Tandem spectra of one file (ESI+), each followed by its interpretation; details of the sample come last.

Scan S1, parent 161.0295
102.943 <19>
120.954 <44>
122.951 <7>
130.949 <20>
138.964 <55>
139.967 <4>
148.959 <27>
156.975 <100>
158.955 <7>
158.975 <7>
Reads as inorganic or metal-containing ion. Eluted at 13 s.

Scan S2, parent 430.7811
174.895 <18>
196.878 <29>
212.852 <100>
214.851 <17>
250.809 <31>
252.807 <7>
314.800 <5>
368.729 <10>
Reads as inorganic or metal-containing ion. Eluted at 14 s.

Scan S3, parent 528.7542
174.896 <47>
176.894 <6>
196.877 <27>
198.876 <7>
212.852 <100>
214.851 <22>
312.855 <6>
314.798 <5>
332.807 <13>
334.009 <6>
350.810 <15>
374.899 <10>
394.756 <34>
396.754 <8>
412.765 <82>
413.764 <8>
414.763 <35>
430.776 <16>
Reads as inorganic or metal-containing ion. Eluted at 15 s.

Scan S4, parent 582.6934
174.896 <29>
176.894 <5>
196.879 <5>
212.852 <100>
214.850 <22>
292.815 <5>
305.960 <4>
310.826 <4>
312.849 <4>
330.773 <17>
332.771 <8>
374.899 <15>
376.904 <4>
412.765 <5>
Reads as inorganic or metal-containing ion. Eluted at 15 s.

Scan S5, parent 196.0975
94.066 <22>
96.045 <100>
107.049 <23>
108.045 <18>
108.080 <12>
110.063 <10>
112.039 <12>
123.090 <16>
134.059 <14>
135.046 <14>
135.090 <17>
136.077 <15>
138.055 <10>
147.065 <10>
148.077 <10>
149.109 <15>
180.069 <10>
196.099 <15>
Peaks explained: 107.049 C7H7O+, 96.045 C5H6NO+, 94.066 C6H8N+. Best ion formula, uncertain: C10H14NO3+. Eluted at 25 s.

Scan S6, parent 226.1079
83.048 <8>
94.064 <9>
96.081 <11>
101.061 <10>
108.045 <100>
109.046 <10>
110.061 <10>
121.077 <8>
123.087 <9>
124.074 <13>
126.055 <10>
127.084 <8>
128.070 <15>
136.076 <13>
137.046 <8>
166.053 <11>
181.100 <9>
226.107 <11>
Fragments: 136.076 C8H10NO+, 128.070 C6H10NO2+, 108.045 C6H6NO+, 96.081 C6H10N+. Likely formula C11H15NO4 ([M+H]+, ion C11H16NO4+). Eluted at 26 s.

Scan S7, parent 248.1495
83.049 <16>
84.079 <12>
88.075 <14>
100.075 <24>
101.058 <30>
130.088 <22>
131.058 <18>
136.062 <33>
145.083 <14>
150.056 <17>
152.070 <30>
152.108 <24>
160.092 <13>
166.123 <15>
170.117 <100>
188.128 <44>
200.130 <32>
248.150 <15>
Fragments: 200.130 C10H18NO3+, 188.128 C9H18NO3+, 170.117 C9H16NO2+, 152.108 C9H14NO+, 152.070 C8H10NO2+, 100.075 C5H10NO+. Best ion formula, uncertain: C11H22NO5+. Eluted at 27 s.

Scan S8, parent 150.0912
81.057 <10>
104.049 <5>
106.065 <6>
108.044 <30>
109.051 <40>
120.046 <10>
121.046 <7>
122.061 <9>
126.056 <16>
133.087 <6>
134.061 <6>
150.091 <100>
Fragments: 122.061 C7H8NO+, 120.046 C7H6NO+, 108.044 C6H6NO+, 106.065 C7H8N+. Ion formula C9H12NO+; adduct and structure open. Eluted at 33 s.

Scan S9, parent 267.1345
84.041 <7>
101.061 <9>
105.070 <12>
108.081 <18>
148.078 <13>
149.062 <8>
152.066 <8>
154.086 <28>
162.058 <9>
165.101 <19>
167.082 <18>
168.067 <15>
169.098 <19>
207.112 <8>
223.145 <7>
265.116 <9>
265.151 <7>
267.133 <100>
Best ion formula, uncertain: C13H19N2O4+. This spectrum alone may not be enough to confirm it. Eluted at 45 s.

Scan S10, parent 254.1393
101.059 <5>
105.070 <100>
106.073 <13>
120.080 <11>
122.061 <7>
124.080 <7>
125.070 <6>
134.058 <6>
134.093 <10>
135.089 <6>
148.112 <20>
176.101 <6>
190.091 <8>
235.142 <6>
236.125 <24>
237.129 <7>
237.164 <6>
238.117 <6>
Fragments: 148.112 C10H14N+, 122.061 C7H8NO+, 120.080 C8H10N+, 105.070 C8H9+. Likely formula C13H19NO4 ([M+H]+, ion C13H20NO4+). Eluted at 55 s.

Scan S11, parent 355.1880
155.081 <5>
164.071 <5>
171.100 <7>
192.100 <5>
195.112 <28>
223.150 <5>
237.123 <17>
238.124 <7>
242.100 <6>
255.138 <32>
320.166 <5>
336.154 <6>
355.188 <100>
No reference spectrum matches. Formula: undetermined. Eluted at 136 s.

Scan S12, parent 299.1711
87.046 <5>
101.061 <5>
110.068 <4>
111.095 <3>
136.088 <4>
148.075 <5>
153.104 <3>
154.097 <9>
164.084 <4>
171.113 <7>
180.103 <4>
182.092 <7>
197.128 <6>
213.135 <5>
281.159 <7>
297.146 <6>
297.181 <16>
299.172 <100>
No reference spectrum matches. Formula: undetermined. Mass differences fit H2O to 281.159. Low-mass fragments fit 153.104 C8H13N2O+, 87.046 C4H7O2+. Eluted at 144 s.

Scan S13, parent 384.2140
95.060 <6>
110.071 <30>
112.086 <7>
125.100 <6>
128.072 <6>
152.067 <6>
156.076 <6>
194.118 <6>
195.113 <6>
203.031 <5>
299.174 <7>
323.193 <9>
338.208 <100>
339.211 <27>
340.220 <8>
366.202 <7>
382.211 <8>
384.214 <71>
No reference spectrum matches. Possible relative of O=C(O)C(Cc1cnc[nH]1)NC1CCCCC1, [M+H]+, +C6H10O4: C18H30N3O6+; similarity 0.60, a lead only. Tentative formulas, best first: C18H30N3O6+, score 0.64. If right, neutral C18H29N3O6, [M+H]+. If C18H30N3O6+: fragment formulas: 338.208 C17H28N3O4+, 112.086 C5H10N3+, 110.071 C5H8N3+. Mass differences fit CH2O2 to 338.208. Eluted at 161 s.

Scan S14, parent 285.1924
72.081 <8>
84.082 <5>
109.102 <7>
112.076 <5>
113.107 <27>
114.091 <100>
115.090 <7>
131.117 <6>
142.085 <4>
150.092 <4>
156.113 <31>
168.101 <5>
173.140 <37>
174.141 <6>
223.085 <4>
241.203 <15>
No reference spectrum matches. Tentative formulas, best first: C13H25N4O3+, score 0.26. Mass differences fit CO2 to 241.203. Low-mass fragments fit 113.107 C6H13N2+, 109.102 C8H13+, 72.081 C4H10N+. Eluted at 165 s.

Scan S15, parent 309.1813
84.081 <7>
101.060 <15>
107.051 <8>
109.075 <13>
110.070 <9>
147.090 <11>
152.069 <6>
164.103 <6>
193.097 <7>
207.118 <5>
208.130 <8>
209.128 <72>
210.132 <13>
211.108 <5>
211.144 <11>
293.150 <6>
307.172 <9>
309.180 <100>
Best ion formula, uncertain: C16H25N2O4+. A better scan would help confirm this. Eluted at 167 s.

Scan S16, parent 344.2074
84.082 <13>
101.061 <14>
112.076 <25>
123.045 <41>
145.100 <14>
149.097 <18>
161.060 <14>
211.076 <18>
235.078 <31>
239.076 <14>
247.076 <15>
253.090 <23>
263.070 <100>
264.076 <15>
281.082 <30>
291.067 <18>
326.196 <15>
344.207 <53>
Likely calcium adduct ion: CaC17H36O2S+. Eluted at 172 s.

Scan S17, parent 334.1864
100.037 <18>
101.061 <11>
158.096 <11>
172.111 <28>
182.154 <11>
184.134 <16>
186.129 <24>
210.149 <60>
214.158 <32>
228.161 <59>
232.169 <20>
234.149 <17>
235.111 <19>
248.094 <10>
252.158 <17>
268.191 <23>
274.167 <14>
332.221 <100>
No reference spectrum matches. Formula: undetermined. Mass differences fit C2H4O2 to 274.167. Low-mass fragments fit 101.061 C5H9O2+. Eluted at 172 s.

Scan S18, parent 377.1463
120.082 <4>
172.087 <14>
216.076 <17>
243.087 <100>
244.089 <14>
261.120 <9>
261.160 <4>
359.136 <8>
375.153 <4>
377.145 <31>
Fragment formulas: 261.120 C9H17N4O5+, 216.076 C11H10N3O2+, 172.087 C10H10N3+. Likely Riboflavin, Cc1cc2nc3c(=O)[nH]c(=O)nc-3n(CC(O)C(O)C(O)CO)c2cc1C (C17H20N4O6, [M+H]+). Likely class: Pteridines and derivatives. Eluted at 174 s.
Chance of each structure for C17H20N4O6 [M+H]+: Riboflavin, Cc1cc2nc3c(=O)[nH]c(=O)nc-3n(CC(O)C(O)C(O)CO)c2cc1C (89%); not listed (11%)

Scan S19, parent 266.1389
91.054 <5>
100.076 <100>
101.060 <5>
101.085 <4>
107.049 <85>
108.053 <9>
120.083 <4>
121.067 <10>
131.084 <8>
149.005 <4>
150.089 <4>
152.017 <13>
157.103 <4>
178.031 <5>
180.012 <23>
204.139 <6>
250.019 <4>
Ion formula C14H20NO4+; adduct and structure open. A better scan would help confirm this. Eluted at 175 s.

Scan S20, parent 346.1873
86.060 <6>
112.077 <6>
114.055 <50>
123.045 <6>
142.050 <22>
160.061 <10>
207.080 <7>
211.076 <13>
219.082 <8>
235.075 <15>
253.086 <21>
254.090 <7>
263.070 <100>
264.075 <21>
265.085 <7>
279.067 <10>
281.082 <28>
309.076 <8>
Reads as metal adduct ion. Eluted at 177 s.

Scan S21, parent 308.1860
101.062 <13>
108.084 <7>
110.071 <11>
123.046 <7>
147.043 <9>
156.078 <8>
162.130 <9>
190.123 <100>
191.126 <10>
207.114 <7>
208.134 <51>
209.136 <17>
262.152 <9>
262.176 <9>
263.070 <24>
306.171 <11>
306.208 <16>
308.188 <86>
Peaks explained: 208.134 C12H18NO2+, 190.123 C12H16NO+, 147.043 C9H7O2+. Likely formula C17H25NO4 ([M+H]+, ion C17H26NO4+). Eluted at 179 s.

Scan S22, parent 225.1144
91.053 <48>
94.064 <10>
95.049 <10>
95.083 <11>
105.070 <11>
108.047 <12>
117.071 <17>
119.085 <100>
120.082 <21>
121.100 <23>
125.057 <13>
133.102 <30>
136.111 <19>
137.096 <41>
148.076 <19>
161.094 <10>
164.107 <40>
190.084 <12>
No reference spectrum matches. Tentative formulas, best first: C13H13N4+, score 0.31. Low-mass fragments fit 133.102 C10H13+, 105.070 C8H9+. Eluted at 186 s.

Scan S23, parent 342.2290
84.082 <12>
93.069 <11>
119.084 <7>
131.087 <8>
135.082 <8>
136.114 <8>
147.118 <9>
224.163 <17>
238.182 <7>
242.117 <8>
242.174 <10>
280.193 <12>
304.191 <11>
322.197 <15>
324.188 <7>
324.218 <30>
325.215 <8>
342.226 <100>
Best ion formula, uncertain: C18H32NO5+. This spectrum alone may not be enough to confirm it. Eluted at 195 s.

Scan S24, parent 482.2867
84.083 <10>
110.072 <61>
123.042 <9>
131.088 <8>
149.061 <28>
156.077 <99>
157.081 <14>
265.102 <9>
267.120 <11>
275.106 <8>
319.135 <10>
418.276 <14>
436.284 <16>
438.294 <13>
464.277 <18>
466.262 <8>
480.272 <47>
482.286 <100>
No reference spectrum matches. Formula: undetermined. Mass differences fit H2O to 464.277, CO2 to 438.294, CH2O2 to 436.284. Eluted at 199 s.

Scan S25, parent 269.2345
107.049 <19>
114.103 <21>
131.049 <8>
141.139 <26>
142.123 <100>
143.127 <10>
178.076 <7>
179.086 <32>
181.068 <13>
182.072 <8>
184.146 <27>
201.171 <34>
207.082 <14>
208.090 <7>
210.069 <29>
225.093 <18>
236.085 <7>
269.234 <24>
Fragment formulas: 201.171 C9H21N4O+, 184.146 C9H18N3O+, 142.123 C8H16NO+, 141.139 C8H17N2+. Best ion formula, uncertain: C14H29N4O+. Eluted at 205 s.

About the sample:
Organism or sample type: Ceratotherium simum simum
Mass spectrometer: maXis
Preparation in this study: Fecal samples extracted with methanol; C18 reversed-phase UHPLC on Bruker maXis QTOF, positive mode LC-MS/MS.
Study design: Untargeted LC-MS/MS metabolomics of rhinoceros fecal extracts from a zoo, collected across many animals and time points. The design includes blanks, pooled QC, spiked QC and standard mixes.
Extract: methanol
Material: feces
Method: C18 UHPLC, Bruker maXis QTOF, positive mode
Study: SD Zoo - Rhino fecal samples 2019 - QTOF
